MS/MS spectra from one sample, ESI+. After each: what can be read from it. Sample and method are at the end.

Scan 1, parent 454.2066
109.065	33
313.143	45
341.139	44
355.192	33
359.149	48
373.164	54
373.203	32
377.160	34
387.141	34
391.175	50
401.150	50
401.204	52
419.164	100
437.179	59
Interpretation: The ion is C22H32NO9+. Observed at 388 s.
Peak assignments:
401.204 C19H31NO8+•
391.175 C21H27O7+ (CH5NO2 lost)
377.160 C20H25O7+ (C2H7NO2 lost)
373.164 C21H25O6+ (CH7NO3 lost)
359.149 C20H23O6+ (C2H9NO3 lost)
341.139 C20H21O5+
313.143 C19H21O4+
109.065 C7H9O+

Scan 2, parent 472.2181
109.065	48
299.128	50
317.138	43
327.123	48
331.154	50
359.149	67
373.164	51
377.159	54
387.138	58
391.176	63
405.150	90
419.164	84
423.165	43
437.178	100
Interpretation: Ion C22H34NO10+, likely [M+NH4]+ of C22H30O10; structure open. Observed at 388 s.
Peak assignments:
423.165 C21H27O9+ (CH7NO lost)
391.176 C21H27O7+ (CH7NO3 lost)
377.159 C20H25O7+ (C2H9NO3 lost)
373.164 C21H25O6+ (CH9NO4 lost)
359.149 C20H23O6+
331.154 C19H23O5+
327.123 C19H19O5+
109.065 C7H9O+

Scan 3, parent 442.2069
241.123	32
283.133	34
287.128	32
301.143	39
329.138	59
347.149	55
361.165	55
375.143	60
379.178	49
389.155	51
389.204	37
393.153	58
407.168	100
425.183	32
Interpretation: The ion is C21H32NO9+. Observed at 389 s.
Peak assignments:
393.153 C20H25O8+ (CH7NO lost)
389.204 C18H31NO8+•
375.143 C20H23O7+ (CH9NO2 lost)
361.165 C20H25O6+ (CH7NO3 lost)
347.149 C19H23O6+ (C2H9NO3 lost)
329.138 C19H21O5+
301.143 C18H21O4+
283.133 C18H19O3+
241.123 C16H17O2+

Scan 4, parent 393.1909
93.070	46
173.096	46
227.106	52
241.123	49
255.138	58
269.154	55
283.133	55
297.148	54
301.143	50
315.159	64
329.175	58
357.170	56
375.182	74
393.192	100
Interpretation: Ion C21H29O7+, likely [M+H]+ of C21H28O7; structure open. Observed at 389 s.
Peak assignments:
393.192 precursor
357.170 C21H25O5+ (2 H2O lost)
329.175 C20H25O4+ (CH2O2 + H2O lost)
315.159 C19H23O4+ (C2H6O3 lost)
301.143 C18H21O4+ (C3H8O3 lost)
297.148 C19H21O3+ (C2H8O4 lost)
283.133 C18H19O3+
269.154 C18H21O2+
255.138 C17H19O2+
241.123 C16H17O2+
227.106 C15H15O2+
173.096 C12H13O+
93.070 C7H9+

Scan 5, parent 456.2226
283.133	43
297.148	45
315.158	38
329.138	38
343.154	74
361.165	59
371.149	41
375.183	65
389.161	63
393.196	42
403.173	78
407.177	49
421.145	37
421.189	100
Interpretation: Ion C22H34NO9+, likely [M+NH4]+ of C22H30O9; structure open. Observed at 390 s.
Peak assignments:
371.149 C21H23O6+ (CH11NO3 lost)
361.165 C20H25O6+ (C2H9NO3 lost)
343.154 C20H23O5+
329.138 C19H21O5+
315.158 C19H23O4+
297.148 C19H21O3+

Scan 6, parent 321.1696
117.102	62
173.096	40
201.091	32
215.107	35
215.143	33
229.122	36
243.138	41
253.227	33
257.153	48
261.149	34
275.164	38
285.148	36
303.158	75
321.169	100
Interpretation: Ion C18H25O5+, likely [M+H]+ of C18H24O5; structure open. Observed at 392 s.
Peak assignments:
321.169 precursor
303.158 C18H23O4+ (H2O lost)
285.148 C18H21O3+ (2 H2O lost)
275.164 C17H23O3+ (CH2O2 lost)
261.149 C16H21O3+ (C2H4O2 lost)
257.153 C17H21O2+ (CH2O2 + H2O lost)
243.138 C16H19O2+ (C2H6O3 lost)
229.122 C15H17O2+ (C3H8O3 lost)
215.143 C15H19O+
215.107 C14H15O2+
201.091 C13H13O2+
173.096 C12H13O+

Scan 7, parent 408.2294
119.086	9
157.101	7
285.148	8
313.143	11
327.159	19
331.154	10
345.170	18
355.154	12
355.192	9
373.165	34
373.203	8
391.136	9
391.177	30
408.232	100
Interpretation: Fragments with one fitting formula: 157.101 C12H13+, 119.086 C9H11+. Formula: undetermined. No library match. Observed at 397 s.

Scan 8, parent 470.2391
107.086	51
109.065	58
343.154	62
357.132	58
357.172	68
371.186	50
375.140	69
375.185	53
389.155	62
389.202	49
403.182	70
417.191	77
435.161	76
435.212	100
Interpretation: The ion is C23H36NO9+. Observed at 404 s.
Peak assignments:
417.191 C23H29O7+ (2 H2O + NH3 lost)
403.182 C18H29NO9+•
371.186 C22H27O5+ (CH9NO4 lost)
357.132 C20H21O6+
343.154 C20H23O5+
109.065 C7H9O+
107.086 C8H11+

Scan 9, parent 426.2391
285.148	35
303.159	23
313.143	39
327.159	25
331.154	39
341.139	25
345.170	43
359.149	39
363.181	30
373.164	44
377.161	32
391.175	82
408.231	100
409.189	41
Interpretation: Formula: undetermined. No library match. Observed at 405 s.

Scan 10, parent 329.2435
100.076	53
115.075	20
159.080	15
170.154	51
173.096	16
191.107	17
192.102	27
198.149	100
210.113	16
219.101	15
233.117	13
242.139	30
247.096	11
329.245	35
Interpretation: Fragments with one fitting formula: 170.154 C10H20NO+, 115.075 C6H11O2+, 100.076 C5H10NO+. Tentative formulas, best first: C17H33N2O4+ 0.29. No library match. Observed at 405 s.

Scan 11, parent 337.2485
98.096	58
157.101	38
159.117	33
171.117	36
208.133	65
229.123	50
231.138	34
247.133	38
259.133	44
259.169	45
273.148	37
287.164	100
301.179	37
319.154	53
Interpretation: Fragments with one fitting formula: 171.117 C13H15+, 159.117 C12H15+, 157.101 C12H13+, 98.096 C6H12N+. Formula: undetermined. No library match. Observed at 406 s.

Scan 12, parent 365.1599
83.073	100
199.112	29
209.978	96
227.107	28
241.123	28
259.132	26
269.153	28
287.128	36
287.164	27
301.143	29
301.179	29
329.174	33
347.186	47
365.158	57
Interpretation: Ion C19H25O7+, likely [M+H]+ of C19H24O7; structure open. Observed at 408 s.
Peak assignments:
365.158 precursor
301.143 C18H21O4+ (CH2O2 + H2O lost)
287.164 C18H23O3+ (CH2O4 lost)
287.128 C17H19O4+ (C2H6O3 lost)
269.153 C18H21O2+ (CH4O5 lost)
259.132 C16H19O3+
241.123 C16H17O2+
227.107 C15H15O2+
199.112 C14H15O+

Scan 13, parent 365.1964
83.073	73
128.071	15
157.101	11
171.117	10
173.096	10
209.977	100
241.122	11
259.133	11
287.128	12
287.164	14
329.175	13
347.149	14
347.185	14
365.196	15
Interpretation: Ion C20H29O6+, likely [M+H]+ of C20H28O6; structure open. Much of the strong signal is not assigned to this ion. Observed at 410 s.

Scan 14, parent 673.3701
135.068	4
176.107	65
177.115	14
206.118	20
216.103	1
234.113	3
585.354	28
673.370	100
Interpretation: Tentative formulas, best first: C36H53N2O10+ 0.20. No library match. Observed at 411 s.

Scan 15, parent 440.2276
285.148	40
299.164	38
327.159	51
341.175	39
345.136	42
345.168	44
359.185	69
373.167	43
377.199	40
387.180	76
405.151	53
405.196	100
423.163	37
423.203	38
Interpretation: Ion C22H34NO8+, likely [M+NH4]+ of C22H30O8; structure open. A better scan would help confirm this. Observed at 413 s.
Peak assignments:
423.203 C22H31O8+ (NH3 lost)
387.180 C22H27O6+ (2 H2O + NH3 lost)
359.185 C21H27O5+ (CH7NO3 lost)
341.175 C21H25O4+ (CH9NO4 lost)
327.159 C20H23O4+
299.164 C19H23O3+

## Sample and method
Source given for the study: environmental samples
Acquired on: Q Exactive
Material: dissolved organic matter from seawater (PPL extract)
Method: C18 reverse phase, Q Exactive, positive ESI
Extract: solid phase extraction (PPL), methanol
Data set: Lab ETNP 2017 and 2018
